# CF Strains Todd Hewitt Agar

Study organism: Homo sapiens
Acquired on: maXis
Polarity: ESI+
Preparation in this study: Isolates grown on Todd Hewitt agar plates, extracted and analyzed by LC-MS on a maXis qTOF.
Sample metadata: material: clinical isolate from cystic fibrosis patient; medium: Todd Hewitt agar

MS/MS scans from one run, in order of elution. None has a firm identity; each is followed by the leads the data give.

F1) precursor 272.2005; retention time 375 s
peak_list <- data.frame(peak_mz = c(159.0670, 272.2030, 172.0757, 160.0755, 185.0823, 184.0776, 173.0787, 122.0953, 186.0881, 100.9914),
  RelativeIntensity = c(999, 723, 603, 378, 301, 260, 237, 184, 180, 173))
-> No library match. Candidate ion formulas, none certain: C18H26NO+ 0.52. The first would be C18H25NO as [M+H]+. Assuming C18H26NO+: assigned ions: 172.0757 C11H10NO+, 160.0755 C10H10NO+, 122.0953 C8H12N+.

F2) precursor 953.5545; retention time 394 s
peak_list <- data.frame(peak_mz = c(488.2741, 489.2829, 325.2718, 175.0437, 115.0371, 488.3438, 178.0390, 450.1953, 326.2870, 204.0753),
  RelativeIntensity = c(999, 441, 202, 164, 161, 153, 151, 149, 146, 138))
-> Likely the lipid LPE 17:1 (C22H44NO7P, [2M+Na]+). This ion alone may not settle the call. (p = 0.81).
Peak assignments: 115.0371 C3H8NaO3+; 204.0753 C6H16NNaO3P+

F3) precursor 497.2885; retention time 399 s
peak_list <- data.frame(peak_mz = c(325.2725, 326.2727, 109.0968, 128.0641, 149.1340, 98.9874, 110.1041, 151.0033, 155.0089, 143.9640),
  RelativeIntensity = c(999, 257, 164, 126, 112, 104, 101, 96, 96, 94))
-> Likely the lipid LPG 17:1 (C23H45O9P, [M+H]+). (p = 0.75).
Peak assignments: 155.0089 C3H8O5P+; 325.2725 C20H37O3+

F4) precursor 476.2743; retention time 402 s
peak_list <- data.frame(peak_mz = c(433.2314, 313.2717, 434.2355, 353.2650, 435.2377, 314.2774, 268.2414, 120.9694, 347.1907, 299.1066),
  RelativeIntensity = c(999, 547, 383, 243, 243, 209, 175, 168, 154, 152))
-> Likely the lipid LPE 16:0 (C21H44NO7P, [M+Na]+). (p = 0.82).
Peak assignments: 120.9694 C2H2O4P+; 313.2717 C19H37O3+; 353.2650 C19H38NaO4+; 433.2314 C19H39NaO7P+

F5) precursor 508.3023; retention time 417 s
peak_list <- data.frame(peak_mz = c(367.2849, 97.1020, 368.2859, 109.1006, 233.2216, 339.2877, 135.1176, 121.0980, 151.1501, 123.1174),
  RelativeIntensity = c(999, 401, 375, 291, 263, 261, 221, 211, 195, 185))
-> Ion formula probably C24H47NO8P+. Likely class: Glycerophospholipids. (p = 0.77).
Peak assignments: 97.1020 C7H13+; 109.1006 C8H13+; 123.1174 C9H15+; 135.1176 C10H15+; 339.2877 C21H39O3+; 367.2849 C22H39O4+

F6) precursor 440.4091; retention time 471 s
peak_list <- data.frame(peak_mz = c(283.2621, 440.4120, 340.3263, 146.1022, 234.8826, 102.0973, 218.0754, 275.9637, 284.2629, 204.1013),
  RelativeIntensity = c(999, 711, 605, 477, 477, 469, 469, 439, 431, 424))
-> Ion formula probably C27H54NO3+. A better scan would help confirm this. Some main peaks are unassigned, so the spectrum may be mixed.

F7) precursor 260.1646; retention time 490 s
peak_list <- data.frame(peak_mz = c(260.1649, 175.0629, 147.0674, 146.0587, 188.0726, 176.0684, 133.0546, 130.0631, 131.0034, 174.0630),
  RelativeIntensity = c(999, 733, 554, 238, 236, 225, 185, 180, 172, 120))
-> Likely 2-heptyl-3-hydroxy-4(1H)-Quinolone, CCCCCCCc1nc2ccccc2c(O)c1O or a close isomer (C16H21NO2, [M+H]+).

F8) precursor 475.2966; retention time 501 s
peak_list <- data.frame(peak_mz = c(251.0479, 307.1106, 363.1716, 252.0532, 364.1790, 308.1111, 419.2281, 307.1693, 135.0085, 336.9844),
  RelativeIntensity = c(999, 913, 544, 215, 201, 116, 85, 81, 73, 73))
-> Ion formula C28H44O4P+; adduct and structure open. Likely class: Organic phosphoric acids and derivatives. (p = 0.99).
Peak assignments: 307.1106 C16H20O4P+; 363.1716 C20H28O4P+

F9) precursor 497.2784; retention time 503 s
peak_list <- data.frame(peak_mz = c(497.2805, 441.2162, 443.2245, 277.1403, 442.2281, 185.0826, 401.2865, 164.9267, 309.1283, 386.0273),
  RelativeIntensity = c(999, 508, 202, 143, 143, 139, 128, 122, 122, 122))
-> Ion formula C28H43NaO4P+; adduct and structure open. This ion alone may not settle the call.

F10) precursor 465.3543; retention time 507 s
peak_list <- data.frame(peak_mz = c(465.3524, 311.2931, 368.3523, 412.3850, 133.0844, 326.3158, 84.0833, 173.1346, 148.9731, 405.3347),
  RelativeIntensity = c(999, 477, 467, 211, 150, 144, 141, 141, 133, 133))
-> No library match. Formula: undetermined. Precursor loses C2H4O2 to 405.3347.

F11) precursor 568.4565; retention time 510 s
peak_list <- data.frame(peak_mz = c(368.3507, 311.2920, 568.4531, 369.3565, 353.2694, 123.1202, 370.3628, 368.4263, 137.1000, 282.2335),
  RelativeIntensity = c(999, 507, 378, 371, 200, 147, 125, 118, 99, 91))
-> Ion C33H62NO6+, likely [M+H]+ of C33H61NO6; structure open. A better scan would help confirm this. (p = 0.82).
Peak assignments: 311.2920 C20H39O2+; 353.2694 C21H37O4+; 368.3507 C23H46NO2+; 368.4263 C25H54N+; 568.4531 precursor
Structure candidates for C33H61NO6 [M+H]+, most likely first: CCCCCCCCCCCCCCCCCC(=O)OCCN1C(C)(C)CC(OC(=O)CCC(=O)O)CC1(C)C (in silico): 0.18; other: 0.82

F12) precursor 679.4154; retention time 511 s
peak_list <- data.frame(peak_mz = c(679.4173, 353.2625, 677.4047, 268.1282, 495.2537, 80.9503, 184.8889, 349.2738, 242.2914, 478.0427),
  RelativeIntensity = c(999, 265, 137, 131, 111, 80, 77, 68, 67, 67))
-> Ion formula probably C39H60NaO8+. This ion alone may not settle the call.

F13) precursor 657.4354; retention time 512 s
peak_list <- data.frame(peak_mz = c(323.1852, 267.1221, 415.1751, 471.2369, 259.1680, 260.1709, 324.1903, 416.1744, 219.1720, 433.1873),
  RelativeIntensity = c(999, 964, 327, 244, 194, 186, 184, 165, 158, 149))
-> Ion C39H61O8+, likely [M+H]+ of C39H60O8; structure open. (p = 0.75).
Peak assignments: 219.1720 C15H23O+; 259.1680 C17H23O2+; 267.1221 C14H19O5+; 323.1852 C18H27O5+; 415.1751 C23H27O7+; 433.1873 C23H29O8+; 471.2369 C27H35O7+
Structure candidates for C39H60O8 [M+H]+, most likely first: CC(C)(C)c1cc(CCC(=O)OCC(CO)(CO)COC(=O)CCc2cc(C(C)(C)C)c(O)c(C(C)(C)C)c2)cc(C(C)(C)C)c1O: 0.38; CC(C)(C)c1cc(CCC(=O)OCC(C)(COC(=O)CCc2cc(C(C)(C)C)c(O)c(C(C)(C)C)c2)C(O)O)cc(C(C)(C)C)c1O: 0.20; CC(C)(C)c1cc(CCC(=O)OCOCCCOCOC(=O)CCc2cc(C(C)(C)C)c(O)c(C(C)(C)C)c2)cc(C(C)(C)C)c1O: 0.05; CC(COCOC(=O)CCc1cc(C(C)(C)C)c(O)c(C(C)(C)C)c1)OCOC(=O)CCc1cc(C(C)(C)C)c(O)c(C(C)(C)C)c1: 0.03; other: 0.34

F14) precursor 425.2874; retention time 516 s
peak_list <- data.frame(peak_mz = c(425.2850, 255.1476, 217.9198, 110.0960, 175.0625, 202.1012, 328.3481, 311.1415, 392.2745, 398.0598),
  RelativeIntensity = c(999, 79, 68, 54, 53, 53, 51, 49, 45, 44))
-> Ion formula probably C22H42NaO6+. A better scan would help confirm this.

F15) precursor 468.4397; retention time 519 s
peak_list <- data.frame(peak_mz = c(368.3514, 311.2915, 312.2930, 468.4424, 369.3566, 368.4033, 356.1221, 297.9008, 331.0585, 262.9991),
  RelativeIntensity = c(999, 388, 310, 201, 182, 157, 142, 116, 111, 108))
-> Ion formula probably C29H58NO3+. (p = 0.65).
Peak assignments: 311.2915 C20H39O2+; 368.3514 C23H46NO2+; 468.4424 precursor

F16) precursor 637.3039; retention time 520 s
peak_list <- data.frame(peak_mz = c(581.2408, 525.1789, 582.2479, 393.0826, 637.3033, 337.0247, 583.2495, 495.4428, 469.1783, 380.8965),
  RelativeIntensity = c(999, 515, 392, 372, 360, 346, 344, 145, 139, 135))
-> Ion formula probably C23H46N6NaO13+. A better scan would help confirm this. (p = 0.77).
Peak assignments: 525.1789 C15H30N6NaO13+; 581.2408 C19H38N6NaO13+; 583.2495 C19H40N6NaO13+; 637.3033 precursor

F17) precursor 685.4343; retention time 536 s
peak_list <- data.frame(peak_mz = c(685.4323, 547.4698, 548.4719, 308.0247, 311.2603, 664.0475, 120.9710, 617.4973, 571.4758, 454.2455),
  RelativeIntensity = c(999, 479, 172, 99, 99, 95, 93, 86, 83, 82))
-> Ion formula C42H63NaO4P+; adduct and structure open. This ion alone may not settle the call.

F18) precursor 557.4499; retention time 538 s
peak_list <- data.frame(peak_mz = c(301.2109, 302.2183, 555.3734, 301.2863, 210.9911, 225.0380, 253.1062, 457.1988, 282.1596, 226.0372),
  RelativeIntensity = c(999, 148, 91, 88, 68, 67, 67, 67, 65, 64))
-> Ion formula probably C31H61N2O6+. A better scan would help confirm this. (p = 0.77).
Peak assignments: 253.1062 C13H17O5+; 301.2109 C15H29N2O4+

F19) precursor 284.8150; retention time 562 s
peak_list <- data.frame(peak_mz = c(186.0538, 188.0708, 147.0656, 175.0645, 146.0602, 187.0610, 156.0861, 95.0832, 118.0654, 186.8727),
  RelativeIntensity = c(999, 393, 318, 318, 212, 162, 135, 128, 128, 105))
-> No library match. Formula: undetermined.

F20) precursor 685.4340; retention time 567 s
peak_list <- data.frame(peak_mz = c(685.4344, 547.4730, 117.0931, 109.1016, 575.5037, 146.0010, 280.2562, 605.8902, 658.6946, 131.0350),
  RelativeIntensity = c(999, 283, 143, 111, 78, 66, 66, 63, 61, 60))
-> Ion formula probably C42H63NaO4P+. This ion alone may not settle the call.

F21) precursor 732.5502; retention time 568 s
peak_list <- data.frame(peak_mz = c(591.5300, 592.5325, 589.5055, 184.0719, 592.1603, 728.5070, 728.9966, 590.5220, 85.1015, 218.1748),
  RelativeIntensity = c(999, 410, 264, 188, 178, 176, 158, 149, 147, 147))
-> Ion formula probably C40H79NO8P+. Likely class: Glycerophospholipids. (p = 0.77).
Peak assignments: 85.1015 C6H13+; 184.0719 C5H15NO4P+; 218.1748 C11H24NO3+; 590.5220 C34H73NO4P+; 591.5300 C38H71O4+

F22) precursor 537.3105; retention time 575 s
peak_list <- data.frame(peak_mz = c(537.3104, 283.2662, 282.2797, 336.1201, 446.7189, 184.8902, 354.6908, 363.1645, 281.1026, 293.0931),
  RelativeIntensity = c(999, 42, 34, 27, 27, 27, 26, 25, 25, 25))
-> Ion formula probably C31H47NaO4P+. This ion alone may not settle the call.

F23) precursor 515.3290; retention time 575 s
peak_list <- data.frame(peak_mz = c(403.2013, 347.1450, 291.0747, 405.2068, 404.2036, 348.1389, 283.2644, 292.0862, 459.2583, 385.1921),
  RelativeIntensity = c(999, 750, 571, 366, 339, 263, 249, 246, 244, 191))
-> Ion formula probably C31H48O4P+. Some main peaks are unassigned, so the spectrum may be mixed.

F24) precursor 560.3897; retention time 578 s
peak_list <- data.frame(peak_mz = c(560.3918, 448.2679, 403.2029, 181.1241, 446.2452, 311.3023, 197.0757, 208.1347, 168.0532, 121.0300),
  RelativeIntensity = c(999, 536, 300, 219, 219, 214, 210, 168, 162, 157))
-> Ion formula probably C31H55NNaO6+. A better scan would help confirm this.

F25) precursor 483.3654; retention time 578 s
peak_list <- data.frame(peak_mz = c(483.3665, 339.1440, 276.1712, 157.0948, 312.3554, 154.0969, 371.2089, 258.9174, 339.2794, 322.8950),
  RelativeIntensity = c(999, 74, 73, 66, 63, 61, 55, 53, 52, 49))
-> Ion formula probably C26H52NaO6+. This ion alone may not settle the call.

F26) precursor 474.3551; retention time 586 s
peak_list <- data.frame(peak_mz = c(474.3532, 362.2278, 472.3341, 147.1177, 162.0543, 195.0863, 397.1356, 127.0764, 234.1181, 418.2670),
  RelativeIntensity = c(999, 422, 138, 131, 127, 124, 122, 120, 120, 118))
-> Ion formula probably C29H48NO4+. A better scan would help confirm this.

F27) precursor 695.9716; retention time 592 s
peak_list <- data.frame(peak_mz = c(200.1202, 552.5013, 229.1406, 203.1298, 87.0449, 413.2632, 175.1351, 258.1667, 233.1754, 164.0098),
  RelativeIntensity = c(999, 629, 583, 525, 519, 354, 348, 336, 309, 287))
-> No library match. Formula: undetermined. Low-mass fragments fit 87.0449 C4H7O2+.

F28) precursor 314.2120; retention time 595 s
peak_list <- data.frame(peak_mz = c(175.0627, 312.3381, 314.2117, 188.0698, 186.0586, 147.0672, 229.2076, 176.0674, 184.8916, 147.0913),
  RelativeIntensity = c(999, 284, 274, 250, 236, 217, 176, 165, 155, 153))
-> Ion C20H28NO2+, likely [M+H]+ of C20H27NO2; structure open. Some main peaks are unassigned, so the spectrum may be mixed.

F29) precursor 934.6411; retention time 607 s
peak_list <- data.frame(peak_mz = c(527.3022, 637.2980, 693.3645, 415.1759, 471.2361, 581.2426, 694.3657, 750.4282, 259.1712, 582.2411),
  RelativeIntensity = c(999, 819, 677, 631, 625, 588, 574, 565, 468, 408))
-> Ion formula probably C56H88NO10+. This ion alone may not settle the call. (p = 0.67).
Peak assignments: 415.1759 C23H27O7+; 471.2361 C27H35O7+; 637.2980 C36H45O10+; 693.3645 C40H53O10+

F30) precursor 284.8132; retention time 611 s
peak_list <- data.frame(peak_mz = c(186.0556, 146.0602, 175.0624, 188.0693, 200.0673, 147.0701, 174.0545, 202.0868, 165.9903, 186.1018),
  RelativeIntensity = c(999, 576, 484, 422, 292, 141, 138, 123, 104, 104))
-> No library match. Formula: undetermined.
